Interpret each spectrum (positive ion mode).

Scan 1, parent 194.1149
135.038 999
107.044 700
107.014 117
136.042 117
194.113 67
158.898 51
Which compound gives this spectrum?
Tentative composition C11H16NO2+. This scan alone may not settle the call. Some main peaks are unassigned, so the spectrum may be mixed. Eluted at 16 s.

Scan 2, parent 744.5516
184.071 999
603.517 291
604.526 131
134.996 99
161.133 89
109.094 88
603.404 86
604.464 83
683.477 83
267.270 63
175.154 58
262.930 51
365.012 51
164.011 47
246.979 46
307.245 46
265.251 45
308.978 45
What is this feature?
Tentative composition C41H79NO8P+. Eluted at 404 s.
Annotated peaks: 604.464: C33H67NO6P+ | 603.404: C32H60O8P+ | 307.245: C16H35O5+ | 267.270: C18H35O+ | 265.251: C18H33O+ | 164.011: C4H7NO4P+ | 161.133: C12H17+

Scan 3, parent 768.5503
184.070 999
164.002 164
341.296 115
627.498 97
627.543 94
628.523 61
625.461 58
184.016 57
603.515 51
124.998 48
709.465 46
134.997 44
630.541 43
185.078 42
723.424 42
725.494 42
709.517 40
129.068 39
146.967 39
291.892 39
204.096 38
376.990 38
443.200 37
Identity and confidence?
Ion formula C43H79NO8P+; adduct and structure open. Eluted at 436 s.

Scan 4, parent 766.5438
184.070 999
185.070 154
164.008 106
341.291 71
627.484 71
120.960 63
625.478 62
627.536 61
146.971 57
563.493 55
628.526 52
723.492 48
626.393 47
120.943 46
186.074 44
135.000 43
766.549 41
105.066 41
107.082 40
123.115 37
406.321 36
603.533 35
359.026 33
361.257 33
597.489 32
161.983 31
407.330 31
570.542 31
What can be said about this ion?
Ion formula C43H77NO8P+; adduct and structure open. This scan alone may not settle the call. Eluted at 460 s.

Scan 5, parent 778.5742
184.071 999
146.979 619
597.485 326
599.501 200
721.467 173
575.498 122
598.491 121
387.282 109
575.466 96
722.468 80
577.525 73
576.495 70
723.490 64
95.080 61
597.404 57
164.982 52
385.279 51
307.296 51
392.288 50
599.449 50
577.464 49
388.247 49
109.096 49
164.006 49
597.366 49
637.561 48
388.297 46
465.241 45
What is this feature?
Likely formula C45H82NO8P ([M+H-H2O]+, ion C45H81NO7P+). Eluted at 475 s.
Annotated peaks: 599.501: C39H67O4+ | 465.241: C25H38O6P+ | 392.288: C20H43NO4P+ | 307.296: C21H39O+

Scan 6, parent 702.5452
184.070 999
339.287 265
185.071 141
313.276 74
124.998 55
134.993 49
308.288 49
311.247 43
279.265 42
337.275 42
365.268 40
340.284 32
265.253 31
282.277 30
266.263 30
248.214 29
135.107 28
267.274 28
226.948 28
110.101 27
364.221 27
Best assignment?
Ion formula C39H77NO7P+; adduct and structure open. Eluted at 489 s.

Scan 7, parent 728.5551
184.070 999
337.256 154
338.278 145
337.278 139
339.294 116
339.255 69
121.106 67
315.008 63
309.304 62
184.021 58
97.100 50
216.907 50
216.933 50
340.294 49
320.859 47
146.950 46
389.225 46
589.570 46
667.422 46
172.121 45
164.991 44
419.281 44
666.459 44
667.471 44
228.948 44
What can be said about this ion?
Tentative composition C41H79NO7P+. Eluted at 503 s.

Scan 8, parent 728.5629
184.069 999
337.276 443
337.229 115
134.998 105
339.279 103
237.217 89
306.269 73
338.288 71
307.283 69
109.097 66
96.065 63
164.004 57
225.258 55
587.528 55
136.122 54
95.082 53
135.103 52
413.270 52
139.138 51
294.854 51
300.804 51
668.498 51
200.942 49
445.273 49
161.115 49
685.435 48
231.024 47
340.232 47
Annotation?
Ion formula C41H79NO7P+; adduct and structure open. This scan alone may not settle the call. Some main peaks are unassigned, so the spectrum may be mixed. Eluted at 508 s.

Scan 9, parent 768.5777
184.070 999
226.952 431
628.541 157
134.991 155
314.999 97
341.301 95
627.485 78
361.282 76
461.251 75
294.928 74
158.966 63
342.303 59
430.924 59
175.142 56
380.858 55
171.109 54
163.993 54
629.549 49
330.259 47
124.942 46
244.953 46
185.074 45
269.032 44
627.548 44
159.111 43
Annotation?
Tentative composition C42H84NNaO7P+. This scan alone may not settle the call. Eluted at 540 s.
Annotated peaks: 627.485: C40H68O3P+ | 342.303: C20H40NO3+

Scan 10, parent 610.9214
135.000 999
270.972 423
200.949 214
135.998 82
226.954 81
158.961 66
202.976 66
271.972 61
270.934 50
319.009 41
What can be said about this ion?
Reads as inorganic or metal-containing ion. This scan alone may not settle the call. Eluted at 623 s.

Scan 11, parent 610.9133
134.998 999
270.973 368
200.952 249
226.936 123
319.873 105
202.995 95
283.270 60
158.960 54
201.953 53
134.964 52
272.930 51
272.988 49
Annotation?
Reads as inorganic or metal-containing ion. Eluted at 625 s.

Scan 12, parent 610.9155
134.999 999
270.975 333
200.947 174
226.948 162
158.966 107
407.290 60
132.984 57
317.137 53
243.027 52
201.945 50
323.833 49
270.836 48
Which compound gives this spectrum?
Reads as inorganic or metal-containing ion. This scan alone may not settle the call. Eluted at 656 s.

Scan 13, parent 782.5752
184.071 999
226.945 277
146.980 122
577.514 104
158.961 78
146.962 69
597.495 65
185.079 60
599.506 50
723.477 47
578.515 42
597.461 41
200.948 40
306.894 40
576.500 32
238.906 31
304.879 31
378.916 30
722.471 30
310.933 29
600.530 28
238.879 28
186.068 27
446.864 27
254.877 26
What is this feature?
Tentative composition C44H81NO8P+. This scan alone may not settle the call. Eluted at 739 s.

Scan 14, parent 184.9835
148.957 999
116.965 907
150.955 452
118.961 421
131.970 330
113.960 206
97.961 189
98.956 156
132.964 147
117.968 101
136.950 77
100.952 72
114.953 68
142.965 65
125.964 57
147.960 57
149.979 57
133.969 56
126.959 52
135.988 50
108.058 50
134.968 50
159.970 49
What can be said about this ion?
Reads as inorganic or metal-containing ion. Eluted at 742 s.

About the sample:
MS platform: maXis
Sample: run type: blank; method: positive mode LC-MS/MS, maXis
Title: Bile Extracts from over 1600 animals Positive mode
